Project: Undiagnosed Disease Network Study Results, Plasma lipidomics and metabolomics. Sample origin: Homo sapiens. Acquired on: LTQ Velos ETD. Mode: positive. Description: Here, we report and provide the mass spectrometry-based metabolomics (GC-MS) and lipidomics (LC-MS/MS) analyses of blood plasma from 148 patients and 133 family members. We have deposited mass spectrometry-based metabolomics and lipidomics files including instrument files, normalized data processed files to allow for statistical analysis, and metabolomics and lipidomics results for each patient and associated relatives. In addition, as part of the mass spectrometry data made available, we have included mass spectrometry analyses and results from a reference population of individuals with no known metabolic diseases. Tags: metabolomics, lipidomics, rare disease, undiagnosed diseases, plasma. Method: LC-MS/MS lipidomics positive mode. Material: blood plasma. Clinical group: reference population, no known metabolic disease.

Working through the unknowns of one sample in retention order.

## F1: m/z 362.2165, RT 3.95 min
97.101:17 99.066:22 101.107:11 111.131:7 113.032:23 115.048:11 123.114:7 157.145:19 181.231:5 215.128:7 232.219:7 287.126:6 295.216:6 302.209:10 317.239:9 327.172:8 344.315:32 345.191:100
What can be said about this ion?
Mass differences fit NH3 to 345.191. Ion formula C17H32NO7+; adduct and structure open. A better scan would help confirm this.

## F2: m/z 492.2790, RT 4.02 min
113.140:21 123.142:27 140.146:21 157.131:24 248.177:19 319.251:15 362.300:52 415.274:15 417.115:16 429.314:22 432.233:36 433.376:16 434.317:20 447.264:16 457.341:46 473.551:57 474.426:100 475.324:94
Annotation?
Ion formula C23H42NO10+; adduct and structure open. A better scan would help confirm this.

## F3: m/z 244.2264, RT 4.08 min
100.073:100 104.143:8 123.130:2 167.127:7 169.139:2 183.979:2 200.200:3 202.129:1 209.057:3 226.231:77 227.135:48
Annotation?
Ion formula probably C14H30NO2+. A better scan would help confirm this.

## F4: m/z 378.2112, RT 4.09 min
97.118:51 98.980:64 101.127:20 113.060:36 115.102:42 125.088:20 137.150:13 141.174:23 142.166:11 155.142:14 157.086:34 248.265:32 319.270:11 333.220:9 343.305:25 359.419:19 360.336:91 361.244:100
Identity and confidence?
Ion formula probably C17H32NO8+. A better scan would help confirm this. Some main peaks are unassigned, so the spectrum may be mixed.

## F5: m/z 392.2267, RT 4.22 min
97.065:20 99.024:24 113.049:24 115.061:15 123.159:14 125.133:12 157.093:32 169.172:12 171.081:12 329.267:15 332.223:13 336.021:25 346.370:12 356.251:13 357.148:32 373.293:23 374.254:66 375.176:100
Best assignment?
Ion formula probably C18H34NO8+. A better scan would help confirm this.

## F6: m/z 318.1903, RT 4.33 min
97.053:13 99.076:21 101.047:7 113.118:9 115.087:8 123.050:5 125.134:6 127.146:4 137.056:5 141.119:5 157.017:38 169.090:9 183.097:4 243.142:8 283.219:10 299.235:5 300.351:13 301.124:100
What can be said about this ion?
Ion formula C15H28NO6+; adduct and structure open. A better scan would help confirm this. Some main peaks are unassigned, so the spectrum may be mixed.

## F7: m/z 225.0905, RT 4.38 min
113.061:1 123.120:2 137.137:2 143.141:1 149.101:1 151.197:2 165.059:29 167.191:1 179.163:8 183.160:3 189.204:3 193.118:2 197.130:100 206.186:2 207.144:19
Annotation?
Ion formula C15H13O2+; adduct and structure open. A better scan would help confirm this. Some main peaks are unassigned, so the spectrum may be mixed.

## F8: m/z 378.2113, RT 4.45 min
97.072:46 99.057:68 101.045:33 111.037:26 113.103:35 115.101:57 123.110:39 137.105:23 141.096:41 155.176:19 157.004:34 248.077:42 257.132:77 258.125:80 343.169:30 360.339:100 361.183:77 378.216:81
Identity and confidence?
Not annotated.

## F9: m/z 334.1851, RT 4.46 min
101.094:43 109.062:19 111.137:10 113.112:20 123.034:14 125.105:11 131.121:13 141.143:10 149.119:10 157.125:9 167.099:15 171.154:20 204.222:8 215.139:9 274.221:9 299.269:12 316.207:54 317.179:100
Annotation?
Ion formula probably C15H28NO7+. A better scan would help confirm this. Some main peaks are unassigned, so the spectrum may be mixed.

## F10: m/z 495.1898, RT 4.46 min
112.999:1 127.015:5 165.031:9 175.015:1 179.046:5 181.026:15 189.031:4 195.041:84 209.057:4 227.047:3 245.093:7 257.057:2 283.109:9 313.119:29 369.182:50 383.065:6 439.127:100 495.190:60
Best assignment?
Mass differences fit C4H8 to 439.127. Formula candidates: C21H37O9P2+ (score 0.67, explains 98%). Top candidate: [M+H]+ of C21H36O9P2. Under C21H37O9P2+: main product ions: 439.127 C17H29O9P2+, 369.182 C19H30O5P+, 195.041 C6H12O5P+.

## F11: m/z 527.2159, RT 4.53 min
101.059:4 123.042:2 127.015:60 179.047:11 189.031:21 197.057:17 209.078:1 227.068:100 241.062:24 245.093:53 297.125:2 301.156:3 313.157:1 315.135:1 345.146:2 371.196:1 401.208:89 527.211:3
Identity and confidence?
Main product ions: 401.208 C20H34O6P+, 245.093 C11H18O4P+, 227.068 C7H16O6P+, 127.015 C2H8O4P+. Ion C22H41O10P2+, likely [M+H]+ of C22H40O10P2; structure open. Confidence 0.81.
Chance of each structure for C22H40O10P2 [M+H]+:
  COP(=O)(OC)OCC(CO)(CO)COP(=O)(OC)Oc1ccc(C(C)(C)C)cc1C(C)(C)C (in silico), p=0.14
  not listed, p=0.86

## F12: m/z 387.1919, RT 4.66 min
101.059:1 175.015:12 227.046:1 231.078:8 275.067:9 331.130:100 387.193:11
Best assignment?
Mass differences fit C4H8 to 331.130. Ion formula probably C22H23N6O+. Possibly formed in the source. Confidence 0.74.

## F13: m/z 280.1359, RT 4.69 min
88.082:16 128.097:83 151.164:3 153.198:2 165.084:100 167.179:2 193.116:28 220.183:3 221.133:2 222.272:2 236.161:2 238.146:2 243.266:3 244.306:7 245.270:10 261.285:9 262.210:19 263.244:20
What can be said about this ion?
Ion formula C15H22NO2S+; adduct and structure open. A better scan would help confirm this.

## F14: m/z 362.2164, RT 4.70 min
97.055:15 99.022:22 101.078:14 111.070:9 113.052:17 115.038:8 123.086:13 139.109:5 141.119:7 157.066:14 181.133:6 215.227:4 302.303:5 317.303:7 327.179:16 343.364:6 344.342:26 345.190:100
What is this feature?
Mass differences fit NH3 to 345.190, H2O + NH3 to 327.179. Ion formula C17H32NO7+; adduct and structure open. A better scan would help confirm this.

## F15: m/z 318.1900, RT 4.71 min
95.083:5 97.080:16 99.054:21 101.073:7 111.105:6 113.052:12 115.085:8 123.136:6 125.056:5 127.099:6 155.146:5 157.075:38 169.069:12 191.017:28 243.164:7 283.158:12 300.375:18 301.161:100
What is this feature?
Ion formula C15H28NO6+; adduct and structure open. A better scan would help confirm this.
